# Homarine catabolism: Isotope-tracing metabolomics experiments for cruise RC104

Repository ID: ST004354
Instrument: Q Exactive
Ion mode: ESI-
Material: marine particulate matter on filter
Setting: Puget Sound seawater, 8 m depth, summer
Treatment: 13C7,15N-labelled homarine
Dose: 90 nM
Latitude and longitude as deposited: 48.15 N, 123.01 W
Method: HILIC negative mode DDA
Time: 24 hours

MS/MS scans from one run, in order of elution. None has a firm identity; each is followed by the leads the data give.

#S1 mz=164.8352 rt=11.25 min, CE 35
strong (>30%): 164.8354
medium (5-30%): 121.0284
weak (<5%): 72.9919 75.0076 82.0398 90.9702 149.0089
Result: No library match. No formula scored well.

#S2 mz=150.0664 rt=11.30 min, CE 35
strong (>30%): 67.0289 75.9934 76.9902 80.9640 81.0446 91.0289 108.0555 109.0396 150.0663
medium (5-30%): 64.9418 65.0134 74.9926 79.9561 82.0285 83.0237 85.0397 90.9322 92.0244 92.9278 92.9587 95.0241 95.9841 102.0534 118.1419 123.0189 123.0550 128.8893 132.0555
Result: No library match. No formula scored well. Losses from the precursor: H2O to 132.0555, HCN to 123.0550, C2H2O to 108.0555. By mass alone: 132.0555 C7H6N3-, 123.0550 C6H7N2O-, 109.0396 C5H5N2O-, 108.0555 C5H6N3-, 95.0241 C4H3N2O-, 92.0244 C4H2N3-, 91.0289 C5H3N2-, 83.0237 C3H3N2O-, 82.0285 C4H4NO-, 81.0446 C4H5N2-, 67.0289 C3H3N2-.

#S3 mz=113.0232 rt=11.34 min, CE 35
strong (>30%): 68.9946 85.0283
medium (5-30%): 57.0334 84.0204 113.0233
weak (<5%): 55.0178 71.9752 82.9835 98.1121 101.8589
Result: C5H5O3-; most likely C5H6O3 as [M-H]-. No structure assigned.
Candidates for C5H6O3 [M-H]-, with the chance of each: 0.22 CC1=C(O)C(=O)CO1; 0.06 2-methyloxolane-3,4-dione, CC1OCC(=O)C1=O; 0.04 3-hydroxy-2H-pyran-5-one, O=C1C=C(O)COC1; 0.68 something else
Peak formulas, by exact mass: 113.0233 = C5H5O3- precursor; 85.0283 = C4H5O2- (loss of CO); 57.0334 = C3H5O- (loss of C2O2)

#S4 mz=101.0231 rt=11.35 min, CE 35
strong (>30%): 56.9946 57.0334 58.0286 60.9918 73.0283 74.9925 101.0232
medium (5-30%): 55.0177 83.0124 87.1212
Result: Ion formula C4H5O3-; adduct and structure open. The spectrum may be mixed.

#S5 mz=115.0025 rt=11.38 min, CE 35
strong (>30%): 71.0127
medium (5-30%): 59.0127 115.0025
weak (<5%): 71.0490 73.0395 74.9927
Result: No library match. No formula scored well. Losses from the precursor: CO2 to 71.0127. By mass alone: 71.0127 C3H3O2-, 59.0127 C2H3O2-.

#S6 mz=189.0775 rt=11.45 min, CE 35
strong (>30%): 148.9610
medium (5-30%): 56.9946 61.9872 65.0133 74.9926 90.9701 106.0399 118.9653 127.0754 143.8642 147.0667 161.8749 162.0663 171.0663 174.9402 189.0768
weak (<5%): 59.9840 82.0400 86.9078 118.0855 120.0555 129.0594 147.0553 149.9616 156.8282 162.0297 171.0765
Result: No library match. No formula scored well. By mass alone: 127.0754 C7H11O2-, 106.0399 C5H4N3-.

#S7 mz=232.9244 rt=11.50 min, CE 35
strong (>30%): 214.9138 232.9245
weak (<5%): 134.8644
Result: Likely inorganic or metal-containing ion. This scan alone may not settle the call.

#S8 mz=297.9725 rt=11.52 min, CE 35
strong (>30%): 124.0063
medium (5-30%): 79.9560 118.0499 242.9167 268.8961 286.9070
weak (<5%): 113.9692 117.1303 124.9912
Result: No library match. Candidate ion formulas, none certain: C7H9ClN3O4S2-, score 0.45.

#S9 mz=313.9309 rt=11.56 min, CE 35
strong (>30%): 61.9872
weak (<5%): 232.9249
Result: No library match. Candidate ion formulas, none certain: C8H6Cl2NO6S-, score 0.10.

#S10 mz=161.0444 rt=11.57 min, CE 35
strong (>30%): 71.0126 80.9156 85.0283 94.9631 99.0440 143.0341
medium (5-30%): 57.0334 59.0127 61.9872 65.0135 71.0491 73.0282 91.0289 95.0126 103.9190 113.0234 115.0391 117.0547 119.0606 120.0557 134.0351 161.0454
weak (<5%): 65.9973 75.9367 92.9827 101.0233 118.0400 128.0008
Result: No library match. No formula scored well. Losses from the precursor: CO2 to 117.0547, CH2O2 to 115.0391. By mass alone: 117.0547 C5H9O3-, 115.0391 C5H7O3-, 113.0234 C5H5O3-, 99.0440 C5H7O2-, 95.0126 C5H3O2-, 91.0289 C5H3N2-, 85.0283 C4H5O2-, 73.0282 C3H5O2-, 71.0126 C3H3O2-, 59.0127 C2H3O2-, 57.0334 C3H5O-. Commonly read as 113.0234 (hexuronic acid or hexose fragment), though other structures fit.

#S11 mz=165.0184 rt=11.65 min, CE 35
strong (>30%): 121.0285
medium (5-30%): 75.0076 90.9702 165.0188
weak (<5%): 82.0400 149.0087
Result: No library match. No formula scored well. Losses from the precursor: CO2 to 121.0285.

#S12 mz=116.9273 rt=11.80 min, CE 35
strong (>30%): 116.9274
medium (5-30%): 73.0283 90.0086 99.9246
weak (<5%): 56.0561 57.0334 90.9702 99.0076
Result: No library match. No formula scored well.

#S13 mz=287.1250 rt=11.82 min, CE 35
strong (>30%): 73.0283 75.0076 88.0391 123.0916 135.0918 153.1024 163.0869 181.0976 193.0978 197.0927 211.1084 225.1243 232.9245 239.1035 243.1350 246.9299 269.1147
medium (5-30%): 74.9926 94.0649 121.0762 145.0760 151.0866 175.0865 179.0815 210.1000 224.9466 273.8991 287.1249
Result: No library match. Candidate ion formulas, none certain: C12H19N2O6-, score 0.69. Assuming C12H19N2O6-: fragment formulas: 179.0815 C9H11N2O2-, 175.0865 C10H11N2O-, 163.0869 C9H11N2O-, 153.1024 C8H13N2O-, 151.0866 C8H11N2O-, 145.0760 C9H9N2-, 135.0918 C8H11N2-, 123.0916 C7H11N2-, 121.0762 C7H9N2-, 94.0649 C6H8N-, 88.0391 C3H6NO2-, 75.0076 C2H3O3-, 73.0283 C3H5O2-.

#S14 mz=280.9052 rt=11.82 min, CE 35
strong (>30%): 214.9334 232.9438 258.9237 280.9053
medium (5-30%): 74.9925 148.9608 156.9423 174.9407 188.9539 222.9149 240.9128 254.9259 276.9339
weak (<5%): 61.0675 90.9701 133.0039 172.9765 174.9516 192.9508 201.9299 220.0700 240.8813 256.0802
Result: Likely inorganic or metal-containing ion.

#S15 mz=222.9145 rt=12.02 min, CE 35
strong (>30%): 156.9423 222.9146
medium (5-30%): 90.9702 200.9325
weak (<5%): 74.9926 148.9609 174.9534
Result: Likely inorganic or metal-containing ion.

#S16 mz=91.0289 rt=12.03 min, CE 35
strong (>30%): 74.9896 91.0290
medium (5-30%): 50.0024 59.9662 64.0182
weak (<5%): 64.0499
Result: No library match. No formula scored well. By mass alone: 64.0182 C4H2N-. The spectrum may be mixed.

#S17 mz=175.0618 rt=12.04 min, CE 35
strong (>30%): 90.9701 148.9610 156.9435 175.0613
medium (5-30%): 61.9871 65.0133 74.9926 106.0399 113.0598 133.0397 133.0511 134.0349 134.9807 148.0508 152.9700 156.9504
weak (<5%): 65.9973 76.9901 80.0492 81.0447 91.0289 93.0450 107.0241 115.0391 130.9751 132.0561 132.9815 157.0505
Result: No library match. No formula scored well. Losses from the precursor: HCN to 148.0508. By mass alone: 113.0598 C6H9O2-, 106.0399 C5H4N3-.

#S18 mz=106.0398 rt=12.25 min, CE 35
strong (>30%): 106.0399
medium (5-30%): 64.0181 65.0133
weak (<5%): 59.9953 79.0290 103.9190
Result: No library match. No formula scored well. By mass alone: 79.0290 C4H3N2-, 64.0181 C4H2N-.

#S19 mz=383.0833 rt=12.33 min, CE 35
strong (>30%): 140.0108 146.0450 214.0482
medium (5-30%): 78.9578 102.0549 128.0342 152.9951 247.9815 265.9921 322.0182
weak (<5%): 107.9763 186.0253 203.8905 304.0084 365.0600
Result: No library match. No formula scored well. By mass alone: 128.0342 C5H6NO3-, 102.0549 C4H8NO2-.
